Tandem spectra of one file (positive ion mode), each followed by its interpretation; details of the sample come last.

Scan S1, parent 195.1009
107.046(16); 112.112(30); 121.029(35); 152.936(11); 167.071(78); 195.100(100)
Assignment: Ion C11H15O3+, likely [M+H]+ of C11H14O3; structure open. Retention 5.2 min.
Chance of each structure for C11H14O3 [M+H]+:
- 3-ethylperoxy-2-prop-2-enylphenol, C=CCc1c(O)cccc1OOCC (28%)
- ethyl 3-hydroxybicyclo[2.2.2]octa-2,5-diene-2-carboxylate, CCOC(=O)C1=C(O)C2C=CC1CC2 (4%)
- CCOc1cc2c(OC)cc1CCO2 (3%)
- none of these (65%)
Peak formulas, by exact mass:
- 121.029 C7H5O2+
- 167.071 C9H11O3+
- 195.100 C11H15O3+ precursor

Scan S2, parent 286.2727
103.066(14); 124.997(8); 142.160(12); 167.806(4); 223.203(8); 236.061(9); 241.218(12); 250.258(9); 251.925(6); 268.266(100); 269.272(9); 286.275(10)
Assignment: The ion is C17H36NO2+. A better scan would help confirm this. Retention 5.2 min.

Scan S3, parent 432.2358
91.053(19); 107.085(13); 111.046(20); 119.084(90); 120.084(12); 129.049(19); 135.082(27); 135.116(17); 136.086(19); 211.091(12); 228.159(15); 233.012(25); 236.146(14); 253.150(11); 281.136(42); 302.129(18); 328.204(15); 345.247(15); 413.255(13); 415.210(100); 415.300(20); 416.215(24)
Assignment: Best ion formula, uncertain: C24H34NO6+. Retention 5.3 min.
Peak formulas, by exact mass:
- 91.053 C7H7+
- 107.085 C8H11+
- 119.084 C9H11+
- 135.116 C10H15+
- 228.159 C12H22NO3+
- 281.136 C15H21O5+
- 302.129 C21H18O2+•
- 328.204 C21H28O3+•
- 415.210 C24H31O6+

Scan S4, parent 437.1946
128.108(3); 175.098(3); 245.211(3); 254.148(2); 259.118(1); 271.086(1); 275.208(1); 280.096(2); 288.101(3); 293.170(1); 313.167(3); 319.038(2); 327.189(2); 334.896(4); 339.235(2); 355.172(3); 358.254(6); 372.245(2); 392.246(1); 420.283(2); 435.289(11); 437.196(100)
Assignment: Best ion formula, uncertain: C24H30NaO6+. This ion alone may not settle the call. Retention 5.3 min.

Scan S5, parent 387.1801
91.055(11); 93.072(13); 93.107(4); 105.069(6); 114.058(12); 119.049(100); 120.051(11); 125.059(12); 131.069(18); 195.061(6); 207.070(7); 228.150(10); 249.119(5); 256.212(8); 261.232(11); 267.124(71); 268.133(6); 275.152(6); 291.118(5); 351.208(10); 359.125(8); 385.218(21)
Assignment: Best ion formula, uncertain: C22H27O6+. Retention 5.3 min.
Chance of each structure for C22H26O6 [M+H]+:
- Cc1ccc(C2OCC(C(O)C(O)C3COC(c4ccc(C)cc4)O3)O2)cc1 (13%)
- none of these (87%)
Peak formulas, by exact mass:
- 91.055 C7H7+
- 105.069 C8H9+
- 119.049 C8H7O+
- 125.059 C7H9O2+
- 228.150 C16H20O+•
- 267.124 C14H19O5+

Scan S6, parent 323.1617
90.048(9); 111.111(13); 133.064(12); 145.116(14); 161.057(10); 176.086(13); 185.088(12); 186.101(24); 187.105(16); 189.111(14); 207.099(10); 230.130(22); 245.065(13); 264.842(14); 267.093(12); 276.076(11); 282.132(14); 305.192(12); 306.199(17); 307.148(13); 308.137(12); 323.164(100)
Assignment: Best ion formula, uncertain: C21H23O3+. A better scan would help confirm this. Some main peaks are unassigned, so the spectrum may be mixed. Retention 5.3 min.

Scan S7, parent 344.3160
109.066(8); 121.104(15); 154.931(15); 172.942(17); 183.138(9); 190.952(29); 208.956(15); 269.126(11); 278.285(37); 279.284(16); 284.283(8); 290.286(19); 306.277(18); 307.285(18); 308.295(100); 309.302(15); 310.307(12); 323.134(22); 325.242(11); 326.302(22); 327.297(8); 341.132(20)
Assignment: Ion C20H42NO3+, likely [M+H]+ of C20H41NO3; structure open. Retention 5.4 min.

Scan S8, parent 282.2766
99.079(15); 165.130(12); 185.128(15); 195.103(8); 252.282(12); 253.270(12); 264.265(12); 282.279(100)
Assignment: The ion is C18H36NO+. A better scan would help confirm this. Retention 5.5 min.

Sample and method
Sample origin: Homo sapiens
Mass spectrometer: maXis
Preparation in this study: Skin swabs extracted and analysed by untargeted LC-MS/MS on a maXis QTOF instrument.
Material: skin swab
Clinical group: healthy
Dataset: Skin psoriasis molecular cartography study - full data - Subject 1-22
Tags: Skin, Psoriasis
MassIVE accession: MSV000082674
